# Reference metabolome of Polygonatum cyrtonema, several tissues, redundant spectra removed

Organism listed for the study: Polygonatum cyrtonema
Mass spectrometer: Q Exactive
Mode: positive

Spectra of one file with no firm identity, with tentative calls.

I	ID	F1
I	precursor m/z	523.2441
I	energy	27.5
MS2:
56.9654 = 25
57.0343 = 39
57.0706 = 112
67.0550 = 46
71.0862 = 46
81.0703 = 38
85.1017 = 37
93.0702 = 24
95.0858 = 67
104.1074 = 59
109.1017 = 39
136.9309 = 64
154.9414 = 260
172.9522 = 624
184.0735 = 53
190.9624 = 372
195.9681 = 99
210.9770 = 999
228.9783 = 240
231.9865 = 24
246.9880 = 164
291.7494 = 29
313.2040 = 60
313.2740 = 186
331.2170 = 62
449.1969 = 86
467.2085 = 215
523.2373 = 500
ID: By mass alone: 104.1074 C5H14NO+, 95.0858 C7H11+. No formula scored well. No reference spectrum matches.

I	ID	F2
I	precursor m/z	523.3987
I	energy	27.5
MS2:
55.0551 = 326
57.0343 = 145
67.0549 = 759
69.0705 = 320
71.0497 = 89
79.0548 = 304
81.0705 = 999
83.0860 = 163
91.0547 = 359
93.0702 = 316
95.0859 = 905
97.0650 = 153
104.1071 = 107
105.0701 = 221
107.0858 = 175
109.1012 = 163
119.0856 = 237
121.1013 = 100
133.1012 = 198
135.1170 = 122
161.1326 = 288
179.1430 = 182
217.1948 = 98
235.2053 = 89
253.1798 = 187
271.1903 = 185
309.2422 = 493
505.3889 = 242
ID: Tentative composition C31H55O6+. (p = 0.53).
Peaks: 55.0551 C4H7+ | 57.0343 C3H5O+ | 67.0549 C5H7+ | 69.0705 C5H9+ | 71.0497 C4H7O+ | 79.0548 C6H7+ | 81.0705 C6H9+ | 83.0860 C6H11+ | 91.0547 C7H7+ | 93.0702 C7H9+ | 95.0859 C7H11+ | 97.0650 C6H9O+ | 105.0701 C8H9+ | 107.0858 C8H11+ | 109.1012 C8H13+ | 119.0856 C9H11+ | 121.1013 C9H13+ | 133.1012 C10H13+ | 135.1170 C10H15+ | 161.1326 C12H17+ | 179.1430 C12H19O+ | 217.1948 C16H25+ | 235.2053 C16H27O+ | 253.1798 C15H25O3+ | 271.1903 C15H27O4+ | 309.2422 C19H33O3+ | 505.3889 C31H53O5+

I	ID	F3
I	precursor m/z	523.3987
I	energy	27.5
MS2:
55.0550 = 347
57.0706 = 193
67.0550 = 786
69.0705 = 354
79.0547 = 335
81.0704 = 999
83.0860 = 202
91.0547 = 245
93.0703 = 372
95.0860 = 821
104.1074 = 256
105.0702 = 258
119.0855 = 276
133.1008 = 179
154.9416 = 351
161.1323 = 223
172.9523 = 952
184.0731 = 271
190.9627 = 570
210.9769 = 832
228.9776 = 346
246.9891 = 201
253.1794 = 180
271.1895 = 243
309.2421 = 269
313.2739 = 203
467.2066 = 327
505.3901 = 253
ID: Tentative composition C31H55O6+. (p = 0.53).
Peaks: 55.0550 C4H7+ | 57.0706 C4H9+ | 67.0550 C5H7+ | 69.0705 C5H9+ | 79.0547 C6H7+ | 81.0704 C6H9+ | 83.0860 C6H11+ | 91.0547 C7H7+ | 93.0703 C7H9+ | 95.0860 C7H11+ | 105.0702 C8H9+ | 119.0855 C9H11+ | 133.1008 C10H13+ | 161.1323 C12H17+ | 184.0731 C9H12O4+• | 253.1794 C15H25O3+ | 309.2421 C19H33O3+ | 313.2739 C19H37O3+ | 505.3901 C31H53O5+

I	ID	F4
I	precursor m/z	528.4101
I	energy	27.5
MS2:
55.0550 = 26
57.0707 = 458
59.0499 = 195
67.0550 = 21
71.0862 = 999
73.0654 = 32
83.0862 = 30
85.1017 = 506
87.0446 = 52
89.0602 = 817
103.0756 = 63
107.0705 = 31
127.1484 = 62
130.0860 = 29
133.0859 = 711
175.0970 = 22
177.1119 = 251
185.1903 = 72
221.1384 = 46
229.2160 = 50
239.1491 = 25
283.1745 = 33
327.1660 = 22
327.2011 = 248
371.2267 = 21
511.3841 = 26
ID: [M+NH4]+ of C26H54O9; a weak lead is CCCCCCCCCCOCCOCCOCCOCCOCCOCCOCCOCCO or something close to it. Class: Organooxygen compounds. (p = 0.69).
Peaks: 57.0707 C4H9+ | 59.0499 C3H7O+ | 71.0862 C5H11+ | 85.1017 C6H13+ | 87.0446 C4H7O2+ | 89.0602 C4H9O2+ | 103.0756 C5H11O2+ | 127.1484 C9H19+ | 133.0859 C6H13O3+ | 177.1119 C8H17O4+ | 185.1903 C12H25O+ | 221.1384 C10H21O5+ | 229.2160 C14H29O2+ | 327.2011 C14H31O8+
Possible structures for C26H54O9 [M+NH4]+ (probability): CCCCCCCCCCOCCOCCOCCOCCOCCOCCOCCOCCO: 0.69 | none of these: 0.31

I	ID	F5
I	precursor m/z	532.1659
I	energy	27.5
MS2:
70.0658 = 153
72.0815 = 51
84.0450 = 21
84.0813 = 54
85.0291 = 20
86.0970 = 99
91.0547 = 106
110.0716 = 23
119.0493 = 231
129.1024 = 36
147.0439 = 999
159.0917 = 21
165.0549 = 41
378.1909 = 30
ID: Ion C22H30NO14+, likely [M+NH4]+ of C22H26O14; structure open. (p = 0.79).
Peaks: 91.0547 C7H7+ | 119.0493 C8H7O+ | 147.0439 C9H7O2+ | 165.0549 C9H9O3+

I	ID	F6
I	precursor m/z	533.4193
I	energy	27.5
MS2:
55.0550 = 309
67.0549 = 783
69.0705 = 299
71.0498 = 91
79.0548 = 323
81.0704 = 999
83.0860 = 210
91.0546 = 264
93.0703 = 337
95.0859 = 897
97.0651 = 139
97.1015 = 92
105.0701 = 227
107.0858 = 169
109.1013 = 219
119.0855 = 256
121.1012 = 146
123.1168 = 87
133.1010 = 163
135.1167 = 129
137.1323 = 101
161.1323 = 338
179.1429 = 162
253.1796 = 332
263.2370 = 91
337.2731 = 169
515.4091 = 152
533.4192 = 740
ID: Tentative composition C33H57O5+.
Peaks: 55.0550 C4H7+ | 67.0549 C5H7+ | 69.0705 C5H9+ | 71.0498 C4H7O+ | 79.0548 C6H7+ | 81.0704 C6H9+ | 83.0860 C6H11+ | 91.0546 C7H7+ | 93.0703 C7H9+ | 95.0859 C7H11+ | 97.0651 C6H9O+ | 97.1015 C7H13+ | 105.0701 C8H9+ | 107.0858 C8H11+ | 109.1013 C8H13+ | 119.0855 C9H11+ | 121.1012 C9H13+ | 123.1168 C9H15+ | 133.1010 C10H13+ | 135.1167 C10H15+ | 137.1323 C10H17+ | 161.1323 C12H17+ | 179.1429 C12H19O+ | 253.1796 C15H25O3+ | 263.2370 C18H31O+ | 337.2731 C21H37O3+ | 515.4091 C33H55O4+ | 533.4192 C33H57O5+ (precursor)

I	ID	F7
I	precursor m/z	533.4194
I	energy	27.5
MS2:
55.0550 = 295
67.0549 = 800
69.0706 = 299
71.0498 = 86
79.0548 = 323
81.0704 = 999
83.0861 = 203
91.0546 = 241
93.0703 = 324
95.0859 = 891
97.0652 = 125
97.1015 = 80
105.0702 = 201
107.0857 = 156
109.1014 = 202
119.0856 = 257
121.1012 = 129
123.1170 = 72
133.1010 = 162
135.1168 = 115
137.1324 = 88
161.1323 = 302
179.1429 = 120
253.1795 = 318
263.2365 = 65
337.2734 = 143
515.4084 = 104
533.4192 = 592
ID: Tentative composition C33H57O5+.
Peaks: 55.0550 C4H7+ | 67.0549 C5H7+ | 69.0706 C5H9+ | 71.0498 C4H7O+ | 79.0548 C6H7+ | 81.0704 C6H9+ | 83.0861 C6H11+ | 91.0546 C7H7+ | 93.0703 C7H9+ | 95.0859 C7H11+ | 97.0652 C6H9O+ | 97.1015 C7H13+ | 105.0702 C8H9+ | 107.0857 C8H11+ | 109.1014 C8H13+ | 119.0856 C9H11+ | 121.1012 C9H13+ | 123.1170 C9H15+ | 133.1010 C10H13+ | 135.1168 C10H15+ | 137.1324 C10H17+ | 161.1323 C12H17+ | 179.1429 C12H19O+ | 253.1795 C15H25O3+ | 263.2365 C18H31O+ | 337.2734 C21H37O3+ | 515.4084 C33H55O4+ | 533.4192 C33H57O5+ (precursor)

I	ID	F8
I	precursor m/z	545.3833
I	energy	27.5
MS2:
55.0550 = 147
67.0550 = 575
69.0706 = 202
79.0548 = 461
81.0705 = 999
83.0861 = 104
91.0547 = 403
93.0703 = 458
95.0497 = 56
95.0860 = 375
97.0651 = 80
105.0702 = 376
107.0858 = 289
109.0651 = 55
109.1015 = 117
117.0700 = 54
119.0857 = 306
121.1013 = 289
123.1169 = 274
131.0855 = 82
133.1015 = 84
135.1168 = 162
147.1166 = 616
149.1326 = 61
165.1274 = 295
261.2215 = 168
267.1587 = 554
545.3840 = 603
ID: Tentative composition C33H53O6+.
Peaks: 55.0550 C4H7+ | 67.0550 C5H7+ | 69.0706 C5H9+ | 79.0548 C6H7+ | 81.0705 C6H9+ | 83.0861 C6H11+ | 91.0547 C7H7+ | 93.0703 C7H9+ | 95.0497 C6H7O+ | 95.0860 C7H11+ | 97.0651 C6H9O+ | 105.0702 C8H9+ | 107.0858 C8H11+ | 109.0651 C7H9O+ | 109.1015 C8H13+ | 117.0700 C9H9+ | 119.0857 C9H11+ | 121.1013 C9H13+ | 123.1169 C9H15+ | 131.0855 C10H11+ | 133.1015 C10H13+ | 135.1168 C10H15+ | 147.1166 C11H15+ | 149.1326 C11H17+ | 165.1274 C11H17O+ | 261.2215 C18H29O+ | 267.1587 C15H23O4+ | 545.3840 C33H53O6+ (precursor)

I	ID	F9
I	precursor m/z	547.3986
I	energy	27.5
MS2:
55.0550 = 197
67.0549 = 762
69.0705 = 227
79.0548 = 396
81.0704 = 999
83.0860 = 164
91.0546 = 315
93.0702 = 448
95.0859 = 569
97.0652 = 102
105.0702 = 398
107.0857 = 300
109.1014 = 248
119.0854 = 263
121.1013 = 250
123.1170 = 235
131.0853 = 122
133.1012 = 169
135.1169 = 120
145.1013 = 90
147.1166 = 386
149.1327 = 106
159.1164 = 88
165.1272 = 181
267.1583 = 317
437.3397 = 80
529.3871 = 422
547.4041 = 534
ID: By mass alone: 149.1327 C11H17+, 147.1166 C11H15+, 145.1013 C11H13+, 135.1169 C10H15+, 133.1012 C10H13+, 131.0853 C10H11+, 123.1170 C9H15+, 121.1013 C9H13+, 119.0854 C9H11+, 109.1014 C8H13+, 107.0857 C8H11+, 105.0702 C8H9+, 97.0652 C6H9O+, 95.0859 C7H11+, 93.0702 C7H9+, 91.0546 C7H7+, 83.0860 C6H11+, 81.0704 C6H9+, 79.0548 C6H7+, 69.0705 C5H9+. No formula scored well. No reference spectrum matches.

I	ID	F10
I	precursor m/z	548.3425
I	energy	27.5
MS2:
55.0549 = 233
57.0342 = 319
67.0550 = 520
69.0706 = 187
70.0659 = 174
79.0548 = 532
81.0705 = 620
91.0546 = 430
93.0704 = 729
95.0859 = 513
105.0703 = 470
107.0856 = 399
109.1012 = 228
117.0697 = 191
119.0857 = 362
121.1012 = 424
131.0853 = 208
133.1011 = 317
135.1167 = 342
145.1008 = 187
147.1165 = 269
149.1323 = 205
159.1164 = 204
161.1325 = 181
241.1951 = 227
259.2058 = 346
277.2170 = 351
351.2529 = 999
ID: A weak lead: MGMG 18:3;O, C27H46O10, [M+NH4]+. (p = 0.55).
Peaks: 55.0549 C4H7+ | 57.0342 C3H5O+ | 67.0550 C5H7+ | 69.0706 C5H9+ | 79.0548 C6H7+ | 81.0705 C6H9+ | 91.0546 C7H7+ | 93.0704 C7H9+ | 95.0859 C7H11+ | 105.0703 C8H9+ | 107.0856 C8H11+ | 109.1012 C8H13+ | 117.0697 C9H9+ | 119.0857 C9H11+ | 121.1012 C9H13+ | 131.0853 C10H11+ | 133.1011 C10H13+ | 135.1167 C10H15+ | 145.1008 C11H13+ | 147.1165 C11H15+ | 149.1323 C11H17+ | 159.1164 C12H15+ | 161.1325 C12H17+ | 241.1951 C18H25+ | 259.2058 C18H27O+ | 277.2170 C18H29O2+ | 351.2529 C21H35O4+

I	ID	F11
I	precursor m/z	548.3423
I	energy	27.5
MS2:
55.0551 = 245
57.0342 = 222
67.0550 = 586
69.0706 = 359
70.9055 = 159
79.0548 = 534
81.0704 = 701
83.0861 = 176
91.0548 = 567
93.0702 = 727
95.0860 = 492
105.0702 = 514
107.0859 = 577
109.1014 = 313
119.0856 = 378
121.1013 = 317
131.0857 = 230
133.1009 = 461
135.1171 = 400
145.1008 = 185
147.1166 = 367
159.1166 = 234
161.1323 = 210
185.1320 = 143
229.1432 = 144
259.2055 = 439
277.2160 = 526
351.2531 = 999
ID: A weak lead: MGMG 18:3;O, C27H46O10, [M+NH4]+. (p = 0.55).
Peaks: 55.0551 C4H7+ | 57.0342 C3H5O+ | 67.0550 C5H7+ | 69.0706 C5H9+ | 79.0548 C6H7+ | 81.0704 C6H9+ | 83.0861 C6H11+ | 91.0548 C7H7+ | 93.0702 C7H9+ | 95.0860 C7H11+ | 105.0702 C8H9+ | 107.0859 C8H11+ | 109.1014 C8H13+ | 119.0856 C9H11+ | 121.1013 C9H13+ | 131.0857 C10H11+ | 133.1009 C10H13+ | 135.1171 C10H15+ | 145.1008 C11H13+ | 147.1166 C11H15+ | 159.1166 C12H15+ | 161.1323 C12H17+ | 185.1320 C14H17+ | 229.1432 C12H21O4+ | 259.2055 C18H27O+ | 277.2160 C18H29O2+ | 351.2531 C21H35O4+

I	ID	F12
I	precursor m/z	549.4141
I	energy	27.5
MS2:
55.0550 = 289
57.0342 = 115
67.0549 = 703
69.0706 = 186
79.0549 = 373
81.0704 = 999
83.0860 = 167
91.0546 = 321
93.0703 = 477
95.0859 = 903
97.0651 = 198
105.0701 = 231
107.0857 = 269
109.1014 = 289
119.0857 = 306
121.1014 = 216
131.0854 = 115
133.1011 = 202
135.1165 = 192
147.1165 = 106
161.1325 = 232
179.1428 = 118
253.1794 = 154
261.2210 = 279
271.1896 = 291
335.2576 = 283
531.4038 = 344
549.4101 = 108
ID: Tentative composition C33H57O6+.
Peaks: 55.0550 C4H7+ | 57.0342 C3H5O+ | 67.0549 C5H7+ | 69.0706 C5H9+ | 79.0549 C6H7+ | 81.0704 C6H9+ | 83.0860 C6H11+ | 91.0546 C7H7+ | 93.0703 C7H9+ | 95.0859 C7H11+ | 97.0651 C6H9O+ | 105.0701 C8H9+ | 107.0857 C8H11+ | 109.1014 C8H13+ | 119.0857 C9H11+ | 121.1014 C9H13+ | 131.0854 C10H11+ | 133.1011 C10H13+ | 135.1165 C10H15+ | 147.1165 C11H15+ | 161.1325 C12H17+ | 179.1428 C12H19O+ | 253.1794 C15H25O3+ | 261.2210 C18H29O+ | 335.2576 C21H35O3+ | 531.4038 C33H55O5+ | 549.4101 C33H57O6+ (precursor)

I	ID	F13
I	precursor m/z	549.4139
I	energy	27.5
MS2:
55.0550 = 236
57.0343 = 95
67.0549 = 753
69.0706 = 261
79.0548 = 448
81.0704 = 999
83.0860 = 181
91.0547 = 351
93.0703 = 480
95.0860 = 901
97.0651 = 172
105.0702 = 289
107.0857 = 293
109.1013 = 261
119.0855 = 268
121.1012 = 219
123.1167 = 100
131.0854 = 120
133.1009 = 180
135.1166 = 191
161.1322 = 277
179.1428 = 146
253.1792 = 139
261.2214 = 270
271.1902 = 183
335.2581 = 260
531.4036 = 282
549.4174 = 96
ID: Tentative composition C33H57O6+.
Peaks: 55.0550 C4H7+ | 57.0343 C3H5O+ | 67.0549 C5H7+ | 69.0706 C5H9+ | 79.0548 C6H7+ | 81.0704 C6H9+ | 83.0860 C6H11+ | 91.0547 C7H7+ | 93.0703 C7H9+ | 95.0860 C7H11+ | 97.0651 C6H9O+ | 105.0702 C8H9+ | 107.0857 C8H11+ | 109.1013 C8H13+ | 119.0855 C9H11+ | 121.1012 C9H13+ | 123.1167 C9H15+ | 131.0854 C10H11+ | 133.1009 C10H13+ | 135.1166 C10H15+ | 161.1322 C12H17+ | 179.1428 C12H19O+ | 253.1792 C15H25O3+ | 261.2214 C18H29O+ | 271.1902 C15H27O4+ | 335.2581 C21H35O3+ | 531.4036 C33H55O5+ | 549.4174 C33H57O6+ (precursor)

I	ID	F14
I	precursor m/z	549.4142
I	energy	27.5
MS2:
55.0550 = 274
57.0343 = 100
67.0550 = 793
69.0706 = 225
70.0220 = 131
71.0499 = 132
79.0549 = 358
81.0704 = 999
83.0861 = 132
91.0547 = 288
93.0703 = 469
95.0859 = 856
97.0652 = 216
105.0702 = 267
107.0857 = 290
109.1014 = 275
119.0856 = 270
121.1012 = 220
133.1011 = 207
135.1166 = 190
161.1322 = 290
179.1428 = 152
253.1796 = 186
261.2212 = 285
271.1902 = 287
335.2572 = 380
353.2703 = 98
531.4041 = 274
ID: Tentative composition C33H57O6+.
Peaks: 55.0550 C4H7+ | 57.0343 C3H5O+ | 67.0550 C5H7+ | 69.0706 C5H9+ | 71.0499 C4H7O+ | 79.0549 C6H7+ | 81.0704 C6H9+ | 83.0861 C6H11+ | 91.0547 C7H7+ | 93.0703 C7H9+ | 95.0859 C7H11+ | 97.0652 C6H9O+ | 105.0702 C8H9+ | 107.0857 C8H11+ | 109.1014 C8H13+ | 119.0856 C9H11+ | 121.1012 C9H13+ | 133.1011 C10H13+ | 135.1166 C10H15+ | 161.1322 C12H17+ | 179.1428 C12H19O+ | 253.1796 C15H25O3+ | 261.2212 C18H29O+ | 271.1902 C15H27O4+ | 353.2703 C21H37O4+ | 531.4041 C33H55O5+

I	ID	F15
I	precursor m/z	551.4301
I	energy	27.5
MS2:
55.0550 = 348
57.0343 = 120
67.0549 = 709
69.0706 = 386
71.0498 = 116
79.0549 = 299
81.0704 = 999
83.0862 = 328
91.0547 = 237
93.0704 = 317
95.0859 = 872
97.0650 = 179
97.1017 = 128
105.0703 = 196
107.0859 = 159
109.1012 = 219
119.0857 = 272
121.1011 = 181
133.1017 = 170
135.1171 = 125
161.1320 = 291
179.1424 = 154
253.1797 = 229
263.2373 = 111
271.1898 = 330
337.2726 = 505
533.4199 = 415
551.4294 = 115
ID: Tentative composition C33H59O6+.
Peaks: 55.0550 C4H7+ | 57.0343 C3H5O+ | 67.0549 C5H7+ | 69.0706 C5H9+ | 71.0498 C4H7O+ | 79.0549 C6H7+ | 81.0704 C6H9+ | 83.0862 C6H11+ | 91.0547 C7H7+ | 93.0704 C7H9+ | 95.0859 C7H11+ | 97.0650 C6H9O+ | 97.1017 C7H13+ | 105.0703 C8H9+ | 107.0859 C8H11+ | 109.1012 C8H13+ | 119.0857 C9H11+ | 121.1011 C9H13+ | 133.1017 C10H13+ | 135.1171 C10H15+ | 161.1320 C12H17+ | 179.1424 C12H19O+ | 253.1797 C15H25O3+ | 263.2373 C18H31O+ | 271.1898 C15H27O4+ | 533.4199 C33H57O5+ | 551.4294 C33H59O6+ (precursor)

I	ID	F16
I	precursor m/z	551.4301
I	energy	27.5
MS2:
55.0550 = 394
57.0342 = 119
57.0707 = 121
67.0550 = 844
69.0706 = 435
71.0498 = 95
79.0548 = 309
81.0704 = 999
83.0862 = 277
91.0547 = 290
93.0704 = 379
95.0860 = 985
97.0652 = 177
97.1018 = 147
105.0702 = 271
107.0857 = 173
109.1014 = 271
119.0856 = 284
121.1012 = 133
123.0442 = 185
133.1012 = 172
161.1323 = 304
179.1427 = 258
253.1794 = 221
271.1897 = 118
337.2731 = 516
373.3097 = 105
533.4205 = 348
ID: Tentative composition C33H59O6+.
Peaks: 55.0550 C4H7+ | 57.0342 C3H5O+ | 57.0707 C4H9+ | 67.0550 C5H7+ | 69.0706 C5H9+ | 71.0498 C4H7O+ | 79.0548 C6H7+ | 81.0704 C6H9+ | 83.0862 C6H11+ | 91.0547 C7H7+ | 93.0704 C7H9+ | 95.0860 C7H11+ | 97.0652 C6H9O+ | 97.1018 C7H13+ | 105.0702 C8H9+ | 107.0857 C8H11+ | 109.1014 C8H13+ | 119.0856 C9H11+ | 121.1012 C9H13+ | 123.0442 C7H7O2+ | 133.1012 C10H13+ | 161.1323 C12H17+ | 179.1427 C12H19O+ | 253.1794 C15H25O3+ | 271.1897 C15H27O4+ | 337.2731 C21H37O3+ | 373.3097 C25H41O2+ | 533.4205 C33H57O5+

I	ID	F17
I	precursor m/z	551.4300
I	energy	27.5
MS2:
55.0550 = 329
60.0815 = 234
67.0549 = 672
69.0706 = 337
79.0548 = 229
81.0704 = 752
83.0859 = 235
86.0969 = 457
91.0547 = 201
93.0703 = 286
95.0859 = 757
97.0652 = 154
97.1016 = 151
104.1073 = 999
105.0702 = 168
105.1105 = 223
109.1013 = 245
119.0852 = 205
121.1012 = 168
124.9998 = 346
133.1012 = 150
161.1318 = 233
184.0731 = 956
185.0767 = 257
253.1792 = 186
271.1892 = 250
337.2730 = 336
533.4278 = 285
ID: By mass alone: 133.1012 C10H13+, 121.1012 C9H13+, 119.0852 C9H11+, 109.1013 C8H13+, 105.0702 C8H9+, 104.1073 C5H14NO+, 97.1016 C7H13+, 97.0652 C6H9O+, 95.0859 C7H11+, 93.0703 C7H9+, 91.0547 C7H7+, 86.0969 C5H12N+, 83.0859 C6H11+, 81.0704 C6H9+, 79.0548 C6H7+. No formula scored well. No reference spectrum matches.

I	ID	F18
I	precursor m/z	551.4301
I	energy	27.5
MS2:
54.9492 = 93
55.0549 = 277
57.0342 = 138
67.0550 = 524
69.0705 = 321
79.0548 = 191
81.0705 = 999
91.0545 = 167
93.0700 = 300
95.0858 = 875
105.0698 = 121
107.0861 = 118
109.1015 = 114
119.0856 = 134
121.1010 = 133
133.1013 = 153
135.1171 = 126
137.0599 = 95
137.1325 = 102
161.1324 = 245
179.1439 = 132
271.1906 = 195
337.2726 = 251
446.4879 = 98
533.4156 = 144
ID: Tentative composition C33H59O6+.
Peaks: 55.0549 C4H7+ | 57.0342 C3H5O+ | 67.0550 C5H7+ | 69.0705 C5H9+ | 79.0548 C6H7+ | 81.0705 C6H9+ | 91.0545 C7H7+ | 93.0700 C7H9+ | 95.0858 C7H11+ | 105.0698 C8H9+ | 107.0861 C8H11+ | 109.1015 C8H13+ | 119.0856 C9H11+ | 121.1010 C9H13+ | 133.1013 C10H13+ | 135.1171 C10H15+ | 137.0599 C8H9O2+ | 137.1325 C10H17+ | 161.1324 C12H17+ | 179.1439 C12H19O+ | 271.1906 C15H27O4+

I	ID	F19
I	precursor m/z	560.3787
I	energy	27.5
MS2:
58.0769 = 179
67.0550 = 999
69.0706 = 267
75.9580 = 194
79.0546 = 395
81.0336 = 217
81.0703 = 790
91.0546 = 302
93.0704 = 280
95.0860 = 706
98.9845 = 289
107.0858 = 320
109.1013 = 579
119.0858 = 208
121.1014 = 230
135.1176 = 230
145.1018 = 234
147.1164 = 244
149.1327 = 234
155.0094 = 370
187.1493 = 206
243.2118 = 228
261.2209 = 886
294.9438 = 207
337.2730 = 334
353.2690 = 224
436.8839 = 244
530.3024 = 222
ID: By mass alone: 149.1327 C11H17+, 145.1018 C11H13+, 121.1014 C9H13+, 119.0858 C9H11+, 109.1013 C8H13+, 107.0858 C8H11+, 95.0860 C7H11+, 93.0704 C7H9+, 91.0546 C7H7+, 81.0703 C6H9+, 81.0336 C5H5O+, 79.0546 C6H7+. No formula scored well. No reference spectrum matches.
